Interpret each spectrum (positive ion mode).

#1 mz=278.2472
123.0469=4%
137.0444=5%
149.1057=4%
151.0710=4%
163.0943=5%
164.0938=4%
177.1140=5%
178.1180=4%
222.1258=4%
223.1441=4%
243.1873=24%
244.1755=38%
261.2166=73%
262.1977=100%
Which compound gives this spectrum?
Ion formula C18H32NO+; adduct and structure open. A better scan would help confirm this. Some main peaks are unassigned, so the spectrum may be mixed. Elutes at 10.9 min.

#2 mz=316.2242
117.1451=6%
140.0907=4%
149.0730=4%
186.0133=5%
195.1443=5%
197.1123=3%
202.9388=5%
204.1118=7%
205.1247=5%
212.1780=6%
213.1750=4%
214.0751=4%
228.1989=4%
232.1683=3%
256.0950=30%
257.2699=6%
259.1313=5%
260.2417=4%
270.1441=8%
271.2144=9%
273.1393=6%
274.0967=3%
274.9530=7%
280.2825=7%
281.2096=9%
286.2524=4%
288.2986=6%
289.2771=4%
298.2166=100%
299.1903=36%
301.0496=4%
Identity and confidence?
Best ion formula, uncertain: C18H31NNaO2+. Another ion of the same compound would help confirm this. Elutes at 11.0 min.

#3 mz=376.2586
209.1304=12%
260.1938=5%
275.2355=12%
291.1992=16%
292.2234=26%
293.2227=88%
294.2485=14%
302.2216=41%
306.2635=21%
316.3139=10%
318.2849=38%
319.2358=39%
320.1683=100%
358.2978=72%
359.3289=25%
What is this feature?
Best ion formula, uncertain: C21H34N3O3+. A better scan would help confirm this. Elutes at 11.1 min.

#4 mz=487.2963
319.1096=18% <C17H20O4P+ (loss of C12H24)>
375.1725=100% <C21H28O4P+ (loss of C8H16)>
431.2349=15% <C25H36O4P+ (loss of C4H8)>
Identity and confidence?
Tentatively CC(C)(C)c1cc2c(c(C(C)(C)C)c1)OP(=O)(O)Oc1c(cc(C(C)(C)C)cc1C(C)(C)C)C2 (C29H43O4P, [M+H]+). Class: Organic phosphoric acids and derivatives. Elutes at 11.1 min.
Ranked candidates for C29H43O4P [M+H]+: CC(C)(C)c1cc2c(c(C(C)(C)C)c1)OP(=O)(O)Oc1c(cc(C(C)(C)C)cc1C(C)(C)C)C2 0.54 | CC(C)(C)c1ccc2c(C(C)(C)C)c1Cc1c(C(C)(C)C)ccc(c1C(C)(C)C)OP(=O)(O)O2 0.04 | COP1(=O)Oc2c(cc(C(C)(C)C)cc2C(C)(C)C)-c2cc(C(C)(C)C)cc(C(C)(C)C)c2O1 0.04 | CC(C)(C)c1cc2c(c(C(C)(C)C)c1)Cc1c(cc(C(C)(C)C)cc1C(C)(C)C)OP(=O)(O)O2 0.04 | not listed 0.34

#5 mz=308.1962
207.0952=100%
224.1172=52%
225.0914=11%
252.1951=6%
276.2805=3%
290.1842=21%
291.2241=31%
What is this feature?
Best ion formula, uncertain: C16H26N3O3+. A better scan would help confirm this. Some main peaks are unassigned, so the spectrum may be mixed. Elutes at 10.8 min.

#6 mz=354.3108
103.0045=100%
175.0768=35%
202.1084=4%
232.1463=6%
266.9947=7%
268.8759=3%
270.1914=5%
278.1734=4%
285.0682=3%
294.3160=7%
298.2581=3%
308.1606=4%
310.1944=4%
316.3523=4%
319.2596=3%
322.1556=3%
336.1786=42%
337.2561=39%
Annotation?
Reads as siloxane background ion. A better scan would help confirm this. Elutes at 11.0 min.

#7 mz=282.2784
95.0855=8% <C7H11+ (loss of C11H25NO)>
97.0648=3% <C6H9O+ (loss of C12H27N)>
97.1012=13% <C7H13+ (loss of C11H23NO)>
100.0757=6% <C5H10NO+ (loss of C13H26)>
107.0856=3% <C8H11+ (loss of C10H25NO)>
109.1012=8% <C8H13+ (loss of C10H23NO)>
111.0806=4% <C7H11O+ (loss of C11H25N)>
111.1170=8% <C8H15+ (loss of C10H21NO)>
114.0915=9% <C6H12NO+ (loss of C12H24)>
121.1014=8% <C9H13+ (loss of C9H23NO)>
123.1170=5% <C9H15+ (loss of C9H21NO)>
125.0964=5% <C8H13O+ (loss of C10H23N)>
125.1327=3% <C9H17+ (loss of C9H19NO)>
128.1072=8% <C7H14NO+ (loss of C11H22)>
135.1171=11% <C10H15+ (loss of C8H21NO)>
137.1328=3% <C10H17+ (loss of C8H19NO)>
139.1121=6% <C9H15O+ (loss of C9H21N)>
142.1230=6% <C8H16NO+ (loss of C10H20)>
149.1328=10% <C11H17+ (loss of C7H19NO)>
151.1484=3% <C11H19+ (loss of C7H17NO)>
153.1278=4% <C10H17O+ (loss of C8H19N)>
156.1387=5% <C9H18NO+ (loss of C9H18)>
163.1485=7%
165.1641=2% <C12H21+ (loss of C6H15NO)>
167.1435=3% <C11H19O+ (loss of C7H17N)>
170.1542=4% <C10H20NO+ (loss of C8H16)>
177.1642=5%
184.1701=4% <C11H22NO+ (loss of C7H14)>
191.1798=4%
198.1857=4% <C12H24NO+ (loss of C6H12)>
212.2016=3% <C13H26NO+ (loss of C5H10)>
226.2170=3% <C14H28NO+ (loss of C4H8)>
247.2427=35% <C18H31+ (loss of H2O + NH3)>
265.2169=4%
265.2532=32% <C18H33O+ (loss of NH3)>
282.2797=100% <C18H36NO+ (precursor)>
Annotation?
Tentatively the lipid FA 18:1 amide (C18H35NO, [M+H]+). Elutes at 11.4 min.

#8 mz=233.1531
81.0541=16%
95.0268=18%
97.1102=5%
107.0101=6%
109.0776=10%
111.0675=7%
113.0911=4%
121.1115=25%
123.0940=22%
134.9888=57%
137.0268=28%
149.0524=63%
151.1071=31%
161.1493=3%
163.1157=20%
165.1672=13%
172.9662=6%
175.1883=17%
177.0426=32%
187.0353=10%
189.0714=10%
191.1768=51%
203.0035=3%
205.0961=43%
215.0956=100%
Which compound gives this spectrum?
Ion formula C15H21O2+; adduct and structure open. A better scan would help confirm this. Some main peaks are unassigned, so the spectrum may be mixed. Elutes at 11.1 min.

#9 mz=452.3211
101.0959=3%
107.0703=11% <C4H11O3+>
111.0439=7% <C6H7O2+>
145.1226=62% <C8H17O2+ (*CCOCCOCCCC)>
155.0706=69% <C8H11O3+>
157.0860=17% <C8H13O3+>
163.1332=100% <C8H19O3+ (*OCCOCCOCCCC)>
173.0811=17% <C8H13O4+>
217.1075=35% <C10H17O5+>
255.1594=28%
261.1340=13%
273.1703=5%
317.1962=48%
452.3159=4%
Annotation?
Likely Bis[2-(2-butoxyethoxy)ethyl] hexandioate, CCCCOCCOCCOC(=O)CCCCC(=O)OCCOCCOCCCC (C22H42O8, [M+NH4]+). Elutes at 11.4 min.
Ranked candidates for C22H42O8 [M+NH4]+: Bis[2-(2-butoxyethoxy)ethyl] hexandioate, CCCCOCCOCCOC(=O)CCCCC(=O)OCCOCCOCCCC 0.72 | bis[2-[2-(2-methylpropoxy)ethoxy]ethyl] hexanedioate, CC(C)COCCOCCOC(=O)CCCCC(=O)OCCOCCOCC(C)C 0.07 | bis[2-(2-butoxyethoxy)ethyl] 3-methylpentanedioate, CCCCOCCOCCOC(=O)CC(C)CC(=O)OCCOCCOCCCC 0.03 | not listed 0.18

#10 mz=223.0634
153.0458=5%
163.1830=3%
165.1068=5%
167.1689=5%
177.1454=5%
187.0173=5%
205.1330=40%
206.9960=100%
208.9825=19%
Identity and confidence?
Reads as siloxane background ion. A better scan would help confirm this. Elutes at 11.4 min.

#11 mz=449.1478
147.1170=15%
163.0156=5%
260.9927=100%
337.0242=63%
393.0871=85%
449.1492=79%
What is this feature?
Neutral losses: C4H8 to 393.0871. Low-mass fragments fit 147.1170 C11H15+. Formula candidates: C19H31O8P2+ (91% of fragment height); C24H27NaO5P+ (91% of fragment height). Elutes at 11.4 min.

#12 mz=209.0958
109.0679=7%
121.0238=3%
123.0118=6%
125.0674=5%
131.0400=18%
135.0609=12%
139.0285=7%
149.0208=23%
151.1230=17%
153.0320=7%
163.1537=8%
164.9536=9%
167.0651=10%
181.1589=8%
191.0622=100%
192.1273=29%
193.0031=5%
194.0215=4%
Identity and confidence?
Best ion formula, uncertain: C15H13O+. A better scan would help confirm this. Some main peaks are unassigned, so the spectrum may be mixed. Elutes at 11.5 min.

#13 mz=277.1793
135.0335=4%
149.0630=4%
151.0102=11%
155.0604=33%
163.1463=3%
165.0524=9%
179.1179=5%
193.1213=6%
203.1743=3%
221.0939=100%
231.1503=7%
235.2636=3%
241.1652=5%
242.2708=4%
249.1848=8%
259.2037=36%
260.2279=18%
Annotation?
Ion formula C17H25O3+; adduct and structure open. A better scan would help confirm this. Some main peaks are unassigned, so the spectrum may be mixed. Elutes at 10.7 min.

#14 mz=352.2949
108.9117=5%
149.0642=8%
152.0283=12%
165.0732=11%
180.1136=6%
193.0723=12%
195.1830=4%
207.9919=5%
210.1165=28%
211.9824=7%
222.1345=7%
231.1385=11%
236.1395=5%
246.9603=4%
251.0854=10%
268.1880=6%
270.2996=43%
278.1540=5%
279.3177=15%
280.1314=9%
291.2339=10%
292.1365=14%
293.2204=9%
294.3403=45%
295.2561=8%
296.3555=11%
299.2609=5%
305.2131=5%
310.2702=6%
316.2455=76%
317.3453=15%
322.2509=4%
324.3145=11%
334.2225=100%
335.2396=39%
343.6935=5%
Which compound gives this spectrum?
Best ion formula, uncertain: C20H38N3O2+. A better scan would help confirm this. Some main peaks are unassigned, so the spectrum may be mixed. Elutes at 10.9 min.

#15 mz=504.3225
128.9536=6%
164.9213=4%
319.1066=6%
375.1725=100% <C21H28O4P+ (loss of C8H19N)>
431.2339=68% <C25H36O4P+ (loss of C4H11N)>
487.2981=19% <C29H44O4P+ (loss of NH3)>
504.3234=7% <C29H47NO4P+ (precursor)>
Best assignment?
Best ion formula, uncertain: C29H47NO4P+. Elutes at 11.5 min.
Ranked candidates for C29H43O4P [M+NH4]+: CC(C)(C)c1cc2c(c(C(C)(C)C)c1)OP(=O)(O)Oc1c(cc(C(C)(C)C)cc1C(C)(C)C)C2 0.47 | not listed 0.53

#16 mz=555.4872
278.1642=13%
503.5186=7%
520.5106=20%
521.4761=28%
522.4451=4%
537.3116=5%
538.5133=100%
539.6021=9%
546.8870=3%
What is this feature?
Best ion formula, uncertain: C36H63N2O2+. A better scan would help confirm this. Some main peaks are unassigned, so the spectrum may be mixed. Elutes at 11.6 min.

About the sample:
Organism: Homo sapiens
Acquired on: LTQ Orbitrap Velos
Preparation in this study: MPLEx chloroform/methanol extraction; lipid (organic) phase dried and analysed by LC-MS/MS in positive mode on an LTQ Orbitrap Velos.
Treatment: MERS-CoV delta16 mutant infection
Method: lipidomics, positive mode
Material: Calu-3 2B4 cells
Time: 12 hours
Dataset: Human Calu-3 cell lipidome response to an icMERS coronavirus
